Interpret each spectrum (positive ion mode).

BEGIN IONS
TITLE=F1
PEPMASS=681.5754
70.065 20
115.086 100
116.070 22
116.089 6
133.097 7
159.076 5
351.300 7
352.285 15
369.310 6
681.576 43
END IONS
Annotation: [M+H]+ of C40H76N2O6; a weak lead is CCCCCCCCCCCCCC(CC(=O)NC(CCCN)C(=O)O)OC(=O)CC(O)CCCCCCCC1CC1CCCCCC or something close to it. (p = 0.53). RT 971 s.
Structure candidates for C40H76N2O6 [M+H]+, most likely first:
- CCCCCCCCCCCCCC(CC(=O)NC(CCCN)C(=O)O)OC(=O)C(O)CCCCCCCCC1CC1CCCCCC (30%)
- CCCCCCCCCCCCCC(CC(=O)NC(CCCN)C(=O)O)OC(=O)CC(O)CCCCCCCC1CC1CCCCCC (30%)
- other (40%)
Annotated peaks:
- 70.065 = C4H8N+
- 115.086 = C5H11N2O+
- 116.070 = C5H10NO2+
- 133.097 = C5H13N2O2+
- 159.076 = C6H11N2O3+
- 351.300 = C21H39N2O2+
- 352.285 = C21H38NO3+
- 369.310 = C21H41N2O3+
- 681.576 = C40H77N2O6+ precursor

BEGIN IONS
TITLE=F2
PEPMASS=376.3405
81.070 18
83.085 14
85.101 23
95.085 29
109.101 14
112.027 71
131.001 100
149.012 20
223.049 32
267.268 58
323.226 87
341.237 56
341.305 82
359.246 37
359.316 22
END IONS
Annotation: The ion is C21H46NO4+. Much of the strong signal is not assigned to this ion. RT 974 s.

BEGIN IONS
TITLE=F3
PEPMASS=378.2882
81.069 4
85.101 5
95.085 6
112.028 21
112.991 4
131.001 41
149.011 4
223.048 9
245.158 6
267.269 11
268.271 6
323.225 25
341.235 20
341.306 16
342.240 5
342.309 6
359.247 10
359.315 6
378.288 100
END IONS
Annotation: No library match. No formula scored well. Fragments with one fitting formula: 95.085 C7H11+, 85.101 C6H13+. RT 975 s.

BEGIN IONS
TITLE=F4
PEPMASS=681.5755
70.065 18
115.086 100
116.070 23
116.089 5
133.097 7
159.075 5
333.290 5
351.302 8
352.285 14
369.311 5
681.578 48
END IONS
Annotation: [M+H]+ of C40H76N2O6; a weak lead is CCCCCCCCCCCCCC(CC(=O)NC(CCCN)C(=O)O)OC(=O)CC(O)CCCCCCCC1CC1CCCCCC or something close to it. Class: Carboxylic acids and derivatives. (p = 0.53). RT 1016 s.
Structure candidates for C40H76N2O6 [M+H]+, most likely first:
- CCCCCCCCCCCCCC(CC(=O)NC(CCCN)C(=O)O)OC(=O)C(O)CCCCCCCCC1CC1CCCCCC (30%)
- CCCCCCCCCCCCCC(CC(=O)NC(CCCN)C(=O)O)OC(=O)CC(O)CCCCCCCC1CC1CCCCCC (30%)
- other (40%)
Annotated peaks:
- 70.065 = C4H8N+
- 115.086 = C5H11N2O+
- 116.070 = C5H10NO2+
- 133.097 = C5H13N2O2+
- 159.075 = C6H11N2O3+
- 333.290 = C21H37N2O+
- 352.285 = C21H38NO3+
- 681.578 = C40H77N2O6+ precursor

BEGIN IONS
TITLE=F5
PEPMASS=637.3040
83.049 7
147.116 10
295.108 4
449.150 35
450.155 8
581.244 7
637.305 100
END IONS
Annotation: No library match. Candidate ion formulas, none certain: C29H49O15+ 0.46. Neutral losses: C4H8 to 581.244. Fragments with one fitting formula: 147.116 C11H15+. RT 1019 s.

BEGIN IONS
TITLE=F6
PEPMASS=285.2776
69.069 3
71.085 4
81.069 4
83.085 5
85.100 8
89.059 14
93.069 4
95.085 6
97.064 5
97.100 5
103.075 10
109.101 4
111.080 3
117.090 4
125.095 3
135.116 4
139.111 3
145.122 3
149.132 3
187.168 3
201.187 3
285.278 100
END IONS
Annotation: [M+H]+ of C18H36O2; a weak lead is stearic acid, CCCCCCCCCCCCCCCCCC(=O)O or something close to it. Class: Fatty Acyls. (p = 0.55). RT 1039 s.
Structure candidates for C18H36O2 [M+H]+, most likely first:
- stearic acid, CCCCCCCCCCCCCCCCCC(=O)O (55%)
- 7,15-dimethylhexadecanoic acid, CC(C)CCCCCCCC(C)CCCCCC(=O)O (3%)
- 10,15-dimethylhexadecanoic acid, CC(C)CCCCC(C)CCCCCCCCC(=O)O (3%)
- other (39%)
Annotated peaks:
- 69.069 = C5H9+
- 71.085 = C5H11+
- 81.069 = C6H9+
- 83.085 = C6H11+
- 85.100 = C6H13+
- 93.069 = C7H9+
- 95.085 = C7H11+
- 97.064 = C6H9O+
- 97.100 = C7H13+
- 103.075 = C5H11O2+
- 109.101 = C8H13+
- 111.080 = C7H11O+
- 117.090 = C6H13O2+
- 125.095 = C8H13O+
- 135.116 = C10H15+
- 139.111 = C9H15O+
- 145.122 = C8H17O2+
- 149.132 = C11H17+
- 187.168 = C11H23O2+ (C7H14 lost)
- 285.278 = C18H37O2+ precursor

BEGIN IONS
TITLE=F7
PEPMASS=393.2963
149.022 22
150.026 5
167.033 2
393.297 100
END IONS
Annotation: Likely formula C22H42O4 ([M+Na]+, ion C22H42NaO4+). RT 1069 s.

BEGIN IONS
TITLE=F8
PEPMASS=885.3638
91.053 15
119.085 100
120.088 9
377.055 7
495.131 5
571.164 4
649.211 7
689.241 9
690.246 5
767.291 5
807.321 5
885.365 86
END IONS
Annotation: [M+H]+ of C53H58O8P2; best candidate, uncertain: CC(C)(c1ccccc1)c1ccc(OP2(=O)OCC3(CO2)COP(=O)(Oc2ccc(C(C)(C)c4ccccc4)cc2C(C)(C)c2ccccc2)OC3)c(C(C)(C)c2ccccc2)c1. A better scan would help confirm this. (p = 0.52). RT 1073 s.
Structure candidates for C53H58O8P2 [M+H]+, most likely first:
- CC(C)(c1ccccc1)c1ccc(OP2(=O)OCC3(CO2)COP(=O)(Oc2ccc(C(C)(C)c4ccccc4)cc2C(C)(C)c2ccccc2)OC3)c(C(C)(C)c2ccccc2)c1 (52%)
- other (48%)
Annotated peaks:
- 91.053 = C7H7+
- 119.085 = C9H11+
- 807.321 = C47H53O8P2+ (C6H6 lost)
- 885.365 = C53H59O8P2+ precursor

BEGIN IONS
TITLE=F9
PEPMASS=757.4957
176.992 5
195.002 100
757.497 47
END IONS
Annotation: Likely formula C39H75O10P ([M+Na]+, ion C39H75NaO10P+). Class: Glycerophospholipids. (p = 0.98). RT 1078 s.
Annotated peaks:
- 176.992 = C3H7NaO5P+
- 195.002 = C3H9NaO6P+
- 757.497 = C39H75NaO10P+ precursor

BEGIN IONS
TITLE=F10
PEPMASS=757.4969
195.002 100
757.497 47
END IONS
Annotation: Likely formula C39H75O10P ([M+Na]+, ion C39H75NaO10P+). (p = 0.90). RT 1124 s.
Annotated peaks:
- 195.002 = C3H9NaO6P+
- 757.497 = C39H75NaO10P+ precursor

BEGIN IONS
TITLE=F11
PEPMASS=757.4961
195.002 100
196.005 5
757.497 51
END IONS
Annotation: Likely formula C39H75O10P ([M+Na]+, ion C39H75NaO10P+). (p = 0.98). RT 1153 s.
Annotated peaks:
- 195.002 = C3H9NaO6P+
- 757.497 = C39H75NaO10P+ precursor

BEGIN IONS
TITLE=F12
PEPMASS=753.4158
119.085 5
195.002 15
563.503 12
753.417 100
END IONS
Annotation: Likely siloxane background ion. A better scan would help confirm this. (p = 0.93). RT 1156 s.

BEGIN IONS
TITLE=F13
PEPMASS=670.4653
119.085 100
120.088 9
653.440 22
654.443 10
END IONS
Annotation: Ion formula probably C40H64NO7+. (p = 0.77). RT 1160 s.
Annotated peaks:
- 119.085 = C9H11+
- 653.440 = C40H61O7+ (NH3 lost)

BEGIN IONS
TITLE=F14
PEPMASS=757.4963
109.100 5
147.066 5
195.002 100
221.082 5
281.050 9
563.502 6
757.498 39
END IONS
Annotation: Ion formula probably C39H75NaO10P+. RT 1191 s.
Annotated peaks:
- 109.100 = C8H13+
- 147.066 = C6H11O4+
- 195.002 = C3H9NaO6P+
- 757.498 = C39H75NaO10P+ precursor

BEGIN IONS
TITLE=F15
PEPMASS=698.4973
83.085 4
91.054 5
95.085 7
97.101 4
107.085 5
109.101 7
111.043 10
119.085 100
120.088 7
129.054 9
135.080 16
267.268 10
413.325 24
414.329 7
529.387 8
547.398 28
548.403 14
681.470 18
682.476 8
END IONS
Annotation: Ion formula probably C42H68NO7+. (p = 0.64). RT 1194 s.
Structure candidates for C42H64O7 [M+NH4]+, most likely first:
- CCCCCCCCCCCCCCCCCC(=O)OCC(O)C1OC(c2ccc(C)c(C)c2)OC2COC(c3ccc(C)c(C)c3)OC21 (33%)
- other (67%)
Annotated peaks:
- 83.085 = C6H11+
- 91.054 = C7H7+
- 95.085 = C7H11+
- 97.101 = C7H13+
- 107.085 = C8H11+
- 109.101 = C8H13+
- 111.043 = C6H7O2+
- 119.085 = C9H11+
- 129.054 = C6H9O3+
- 135.080 = C9H11O+
- 267.268 = C18H35O+
- 413.325 = C24H45O5+
- 529.387 = C33H53O5+
- 547.398 = C33H55O6+
- 681.470 = C42H65O7+ (NH3 lost)

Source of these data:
Organism: Burkholderia
MS platform: impact
Run details: strain: Burkholderia cenocepacia C5424; medium: LB; time: 24 h; extract: ethyl acetate
Title: Burkholderia trimethoprim LB
